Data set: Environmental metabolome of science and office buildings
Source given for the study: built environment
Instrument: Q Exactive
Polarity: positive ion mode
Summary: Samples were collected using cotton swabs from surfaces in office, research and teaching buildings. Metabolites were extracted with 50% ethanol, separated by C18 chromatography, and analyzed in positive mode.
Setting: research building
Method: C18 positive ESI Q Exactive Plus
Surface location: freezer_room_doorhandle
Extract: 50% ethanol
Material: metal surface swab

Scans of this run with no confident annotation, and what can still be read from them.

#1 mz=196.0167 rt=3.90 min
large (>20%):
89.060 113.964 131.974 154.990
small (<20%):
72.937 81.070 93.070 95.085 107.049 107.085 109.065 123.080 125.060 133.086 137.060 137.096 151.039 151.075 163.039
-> Reads as iron adduct ion (FeC6H10N3O+).

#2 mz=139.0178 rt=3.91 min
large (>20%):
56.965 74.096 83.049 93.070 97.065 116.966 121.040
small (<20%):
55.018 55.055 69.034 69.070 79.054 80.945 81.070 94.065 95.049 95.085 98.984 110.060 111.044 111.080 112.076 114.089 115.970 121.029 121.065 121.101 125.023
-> By mass alone: 55.055 C4H7+.

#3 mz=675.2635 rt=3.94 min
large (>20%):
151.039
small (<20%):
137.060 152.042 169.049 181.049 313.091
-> [M+H]+ of C34H42O14; a weak lead is COc1cc(CC(CO)C(CO)Cc2ccc(OC3OC(COC(=O)c4ccc(O)c(OC)c4)C(O)C(O)C3O)c(OC)c2)ccc1O or something close to it. Likely class: Lignan glycosides.
Structure candidates for C34H42O14 [M+H]+, most likely first: COc1cc(CC(CO)C(CO)Cc2ccc(OC3OC(COC(=O)c4ccc(O)c(OC)c4)C(O)C(O)C3O)c(OC)c2)ccc1O 0.41 | something else 0.59
Peak assignments: 313.091 C14H17O8+ | 181.049 C9H9O4+ | 169.049 C8H9O4+ | 151.039 C8H7O3+ | 137.060 C8H9O2+

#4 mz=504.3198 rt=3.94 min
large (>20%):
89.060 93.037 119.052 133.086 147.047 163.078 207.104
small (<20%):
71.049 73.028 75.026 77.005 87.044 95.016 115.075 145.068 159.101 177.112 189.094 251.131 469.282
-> By mass alone: 133.086 C6H13O3+, 115.075 C6H11O2+, 89.060 C4H9O2+, 87.044 C4H7O2+, 73.028 C3H5O2+, 71.049 C4H7O+. Commonly read as 133.086 (polyethylene glycol unit), 89.060 (polyethylene glycol unit), though other structures fit.

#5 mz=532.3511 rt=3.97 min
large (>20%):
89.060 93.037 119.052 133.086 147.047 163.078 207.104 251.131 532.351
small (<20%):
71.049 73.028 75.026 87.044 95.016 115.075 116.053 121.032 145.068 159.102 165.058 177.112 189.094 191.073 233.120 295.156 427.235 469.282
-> Best ion formula, uncertain: C24H54NO9S+. This spectrum alone may not be enough to confirm it.
Structure candidates for C24H50O9S [M+NH4]+, most likely first: CCCCCCCCCCCCCCOCCOCCOCCOCCOCCOS(=O)(=O)O 0.30 | something else 0.70
Peak assignments: 532.351 C24H54NO9S+ (precursor) | 469.282 C22H45O8S+ (C2H9NO lost) | 251.131 C11H23O4S+ | 233.120 C11H21O3S+ | 207.104 C9H19O3S+ | 191.073 C8H15O3S+ | 189.094 C9H17O2S+ | 177.112 C8H17O4+ | 165.058 C6H13O3S+ | 163.078 C7H15O2S+ | 159.102 C8H15O3+ | 147.047 C6H11O2S+ | 145.068 C7H13OS+ | 133.086 C6H13O3+ | 121.032 C4H9O2S+ | 119.052 C5H11OS+ | 115.075 C6H11O2+ | 95.016 C2H7O2S+ | 93.037 C3H9OS+ | 89.060 C4H9O2+ | 87.044 C4H7O2+ | 75.026 C3H7S+ | 73.028 C3H5O2+ | 71.049 C4H7O+

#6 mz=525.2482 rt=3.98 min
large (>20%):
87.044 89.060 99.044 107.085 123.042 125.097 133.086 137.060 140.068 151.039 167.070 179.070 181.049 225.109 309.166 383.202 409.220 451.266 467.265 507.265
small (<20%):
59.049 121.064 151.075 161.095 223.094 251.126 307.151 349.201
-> By mass alone: 137.060 C8H9O2+, 133.086 C6H13O3+, 121.064 C8H9O+, 107.085 C8H11+, 99.044 C5H7O2+, 89.060 C4H9O2+, 87.044 C4H7O2+, 59.049 C3H7O+. Commonly read as 133.086 (polyethylene glycol unit), 89.060 (polyethylene glycol unit), though other structures fit.

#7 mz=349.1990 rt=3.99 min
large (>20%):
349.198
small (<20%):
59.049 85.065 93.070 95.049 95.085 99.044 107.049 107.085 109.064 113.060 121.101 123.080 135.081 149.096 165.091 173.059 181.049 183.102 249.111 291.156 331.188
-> Best ion formula, uncertain: C18H30NaO5+. This scan alone may not settle the call.
Peak assignments: 349.198 C18H30NaO5+ (precursor) | 331.188 C18H28NaO4+ (H2O lost) | 291.156 C15H24NaO4+ (C3H6O lost) | 183.102 C10H15O3+ (C8H15NaO2 lost) | 181.049 C9H9O4+ (C9H21NaO lost) | 173.059 C11H9O2+ (C7H21NaO3 lost) | 165.091 C10H13O2+ (C8H17NaO3 lost) | 149.096 C10H13O+ | 135.081 C9H11O+ | 123.080 C8H11O+ | 121.101 C9H13+ | 113.060 C6H9O2+ | 109.064 C7H9O+ | 107.085 C8H11+ | 107.049 C7H7O+ | 99.044 C5H7O2+ | 95.085 C7H11+ | 95.049 C6H7O+ | 93.070 C7H9+ | 85.065 C5H9O+ | 59.049 C3H7O+

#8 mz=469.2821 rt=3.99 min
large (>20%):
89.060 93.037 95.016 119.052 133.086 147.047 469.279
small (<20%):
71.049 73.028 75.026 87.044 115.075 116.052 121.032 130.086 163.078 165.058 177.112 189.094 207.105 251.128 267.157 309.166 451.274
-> Ranked ion formulas (unconfirmed): C22H45O8S+ (score 0.14, explains 90%). By mass alone: 133.086 C6H13O3+, 115.075 C6H11O2+, 89.060 C4H9O2+, 87.044 C4H7O2+, 73.028 C3H5O2+, 71.049 C4H7O+. Commonly read as 133.086 (polyethylene glycol unit), 89.060 (polyethylene glycol unit), though other structures fit.
